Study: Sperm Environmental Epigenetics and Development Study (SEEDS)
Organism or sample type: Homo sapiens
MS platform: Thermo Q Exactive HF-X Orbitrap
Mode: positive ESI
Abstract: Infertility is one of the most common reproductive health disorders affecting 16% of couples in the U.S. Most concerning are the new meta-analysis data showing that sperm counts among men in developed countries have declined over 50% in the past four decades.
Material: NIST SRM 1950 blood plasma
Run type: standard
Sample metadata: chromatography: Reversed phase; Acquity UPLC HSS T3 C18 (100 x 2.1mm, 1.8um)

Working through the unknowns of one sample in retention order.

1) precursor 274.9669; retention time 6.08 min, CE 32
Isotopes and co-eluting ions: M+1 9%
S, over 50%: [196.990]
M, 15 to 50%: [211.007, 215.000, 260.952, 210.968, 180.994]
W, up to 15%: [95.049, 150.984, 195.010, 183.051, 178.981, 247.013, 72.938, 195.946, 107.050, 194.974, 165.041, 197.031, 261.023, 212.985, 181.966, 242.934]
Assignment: Neutral losses: SO3 to 195.010. No formula scored well. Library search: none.

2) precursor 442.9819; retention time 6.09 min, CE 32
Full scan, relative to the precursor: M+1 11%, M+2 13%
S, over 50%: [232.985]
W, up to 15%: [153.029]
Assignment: Reads as inorganic or metal-containing ion. This scan alone may not settle the call.

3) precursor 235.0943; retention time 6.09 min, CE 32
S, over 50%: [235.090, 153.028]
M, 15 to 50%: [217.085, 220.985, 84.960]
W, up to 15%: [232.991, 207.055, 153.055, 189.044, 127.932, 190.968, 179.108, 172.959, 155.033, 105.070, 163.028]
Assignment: Fragments with one fitting formula: 153.055 C8H9O3+, 105.070 C8H9+. No formula scored well. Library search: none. The spectrum may be mixed.

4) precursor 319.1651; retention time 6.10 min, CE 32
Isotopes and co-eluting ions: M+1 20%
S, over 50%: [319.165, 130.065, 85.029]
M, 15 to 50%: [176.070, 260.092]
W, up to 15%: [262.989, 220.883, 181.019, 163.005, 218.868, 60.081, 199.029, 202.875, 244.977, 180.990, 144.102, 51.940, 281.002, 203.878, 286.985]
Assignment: Tentatively C[N+](C)(C)CC(CC(=O)[O-])OC(=O)Cc1c[nH]c2ccccc12 (C17H22N2O4, [M+H]+).
Assigned peaks: 319.165 precursor; 260.092 C14H14NO4+ (loss of C3H9N); 176.070 C10H10NO2+; 144.102 C7H14NO2+; 130.065 C9H8N+; 85.029 C4H5O2+; 60.081 C3H10N+
Possible structures for C17H22N2O4 [M+H]+ (probability): C[N+](C)(C)CC(CC(=O)[O-])OC(=O)Cc1c[nH]c2ccccc12: 0.61; not listed: 0.39

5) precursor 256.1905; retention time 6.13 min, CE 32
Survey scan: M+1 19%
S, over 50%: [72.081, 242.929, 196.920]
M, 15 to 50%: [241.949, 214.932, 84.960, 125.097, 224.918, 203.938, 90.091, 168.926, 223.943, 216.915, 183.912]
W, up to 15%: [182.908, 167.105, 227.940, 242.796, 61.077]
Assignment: Fragments with one fitting formula: 90.091 C4H12NO+, 72.081 C4H10N+. No formula scored well. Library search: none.

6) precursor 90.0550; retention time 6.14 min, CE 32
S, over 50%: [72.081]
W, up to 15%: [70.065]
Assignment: Ion formula probably C3H8NO2+. Much of the strong signal is not assigned to this ion. The spectrum may be mixed.

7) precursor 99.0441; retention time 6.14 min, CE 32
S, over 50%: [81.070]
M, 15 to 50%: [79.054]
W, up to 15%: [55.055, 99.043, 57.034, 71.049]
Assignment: Ion formula probably C5H7O2+. This scan alone may not settle the call. The spectrum may be mixed.

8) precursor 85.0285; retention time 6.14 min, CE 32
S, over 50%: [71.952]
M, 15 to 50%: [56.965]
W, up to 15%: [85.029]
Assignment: Ion formula C4H5O2+; adduct and structure open. Another ion of the same compound would help confirm this. The spectrum may be mixed.
